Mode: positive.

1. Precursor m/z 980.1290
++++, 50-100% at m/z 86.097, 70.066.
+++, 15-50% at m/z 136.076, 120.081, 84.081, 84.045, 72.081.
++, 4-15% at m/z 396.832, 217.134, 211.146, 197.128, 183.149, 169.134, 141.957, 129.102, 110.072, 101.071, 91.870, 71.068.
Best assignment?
Small ions: 169.134 C9H17N2O+, 136.076 C8H10NO+, 129.102 C6H13N2O+, 120.081 C8H10N+, 110.072 C5H8N3+, 101.071 C4H9N2O+, 86.097 C5H12N+, 84.081 C5H10N+, 84.045 C4H6NO+, 72.081 C4H10N+, 70.066 C4H8N+. Formula: undetermined. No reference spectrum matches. Observed at 4.5 min.

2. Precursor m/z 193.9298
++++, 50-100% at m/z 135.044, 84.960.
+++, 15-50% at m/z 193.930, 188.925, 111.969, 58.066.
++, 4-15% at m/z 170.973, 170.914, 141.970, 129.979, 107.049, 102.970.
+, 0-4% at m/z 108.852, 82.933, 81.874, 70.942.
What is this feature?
Formula: undetermined. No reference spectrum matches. Observed at 12.1 min.

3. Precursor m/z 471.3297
++++, 50-100% at m/z 471.330 [precursor].
+++, 15-50% at m/z 275.110 [C10H20NaO7+].
++, 4-15% at m/z 342.206, 335.413, 256.085, 217.105 [C8H18NaO5+], 188.842, 91.866.
+, 0-4% at m/z 100.078.
Which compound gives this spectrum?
[M+Na]+ of C24H48O7; a weak lead is CCCCCCCCCCCCCCOCCOCCOCCOCCOCC(=O)O or something close to it. Confidence 0.63. Observed at 7.8 min.
Chance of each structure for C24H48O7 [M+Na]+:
- CCCCCCCCCCCCCCOCCOCCOCCOCCOCC(=O)O: 63%
- not listed: 37%

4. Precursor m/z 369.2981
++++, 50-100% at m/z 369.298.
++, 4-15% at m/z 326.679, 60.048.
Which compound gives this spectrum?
Composition C20H42NaO4+; not identified further. Another ion of the same compound would help confirm this. Observed at 7.8 min.

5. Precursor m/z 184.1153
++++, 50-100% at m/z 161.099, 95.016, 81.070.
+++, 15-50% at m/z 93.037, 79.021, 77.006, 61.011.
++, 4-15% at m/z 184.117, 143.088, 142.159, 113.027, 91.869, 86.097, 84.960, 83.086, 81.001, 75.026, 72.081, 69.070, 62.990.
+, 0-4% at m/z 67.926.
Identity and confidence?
Small ions: 86.097 C5H12N+, 83.086 C6H11+, 81.070 C6H9+, 72.081 C4H10N+, 69.070 C5H9+. Formula: undetermined. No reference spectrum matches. Observed at 3.5 min.

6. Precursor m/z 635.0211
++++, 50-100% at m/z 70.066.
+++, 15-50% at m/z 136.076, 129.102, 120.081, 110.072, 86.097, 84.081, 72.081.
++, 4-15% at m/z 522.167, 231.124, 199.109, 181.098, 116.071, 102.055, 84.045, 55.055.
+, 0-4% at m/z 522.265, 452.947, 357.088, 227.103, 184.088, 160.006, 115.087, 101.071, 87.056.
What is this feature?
Small ions: 136.076 C8H10NO+, 129.102 C6H13N2O+, 120.081 C8H10N+, 116.071 C5H10NO2+, 110.072 C5H8N3+, 102.055 C4H8NO2+, 86.097 C5H12N+, 84.081 C5H10N+, 84.045 C4H6NO+, 72.081 C4H10N+, 70.066 C4H8N+. Formula: undetermined. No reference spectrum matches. Observed at 4.1 min.

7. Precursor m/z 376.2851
++++, 50-100% at m/z 166.086 [C9H12NO2+], 120.081 [C8H10N+].
++, 4-15% at m/z 366.858, 343.206, 263.978, 100.110, 69.908, 53.987.
Annotation?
[M+H]+ of C23H37NO3; a weak lead is N-Tetradecanoylphenylalanine, CCCCCCCCCCCCCC(=O)NC(Cc1ccccc1)C(=O)O or something close to it. Confidence 0.51. Observed at 7.5 min.
Chance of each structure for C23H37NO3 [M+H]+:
- N-Tetradecanoylphenylalanine, CCCCCCCCCCCCCC(=O)NC(Cc1ccccc1)C(=O)O: 51%
- not listed: 49%

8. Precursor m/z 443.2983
++++, 50-100% at m/z 443.298 [precursor].
+++, 15-50% at m/z 275.110 [C10H20NaO7+].
++, 4-15% at m/z 186.880.
+, 0-4% at m/z 73.931.
What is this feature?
Ion C22H44NaO7+, likely [M+Na]+ of C22H44O7; structure open. Another ion of the same compound would help confirm this. Confidence 0.84. Observed at 7.0 min.

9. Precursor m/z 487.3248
++++, 50-100% at m/z 487.325 [precursor], 319.137 [C12H24NaO8+].
++, 4-15% at m/z 311.002, 261.131 [C10H22NaO6+], 180.097, 129.913, 91.867.
Annotation?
Ion formula probably C24H48NaO8+. Confidence 0.83. Observed at 7.0 min.
Chance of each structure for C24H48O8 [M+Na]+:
- 3,6,9,12,15,18-Hexaoxatriacontanoic acid, CCCCCCCCCCCCOCCOCCOCCOCCOCCOCC(=O)O: 39%
- not listed: 61%

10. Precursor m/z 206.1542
++++, 50-100% at m/z 206.154 [precursor], 94.065 [C6H8N+].
++, 4-15% at m/z 153.755, 148.568, 113.964, 104.587, 99.807, 94.351, 74.840, 67.722, 54.698, 50.699.
Best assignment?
Ion C13H20NO+, likely [M+H]+ of C13H19NO; structure open. A better scan would help confirm this. Confidence 0.85. Observed at 5.5 min.

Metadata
Sample origin: Pseudomonas psychrophila
Mass spectrometer: Q Exactive
Preparation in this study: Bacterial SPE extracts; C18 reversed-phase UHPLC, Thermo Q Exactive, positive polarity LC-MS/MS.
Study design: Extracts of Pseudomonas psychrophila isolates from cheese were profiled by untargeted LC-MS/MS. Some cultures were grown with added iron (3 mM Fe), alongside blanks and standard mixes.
Method: C18 RP, positive, Q Exactive
Project: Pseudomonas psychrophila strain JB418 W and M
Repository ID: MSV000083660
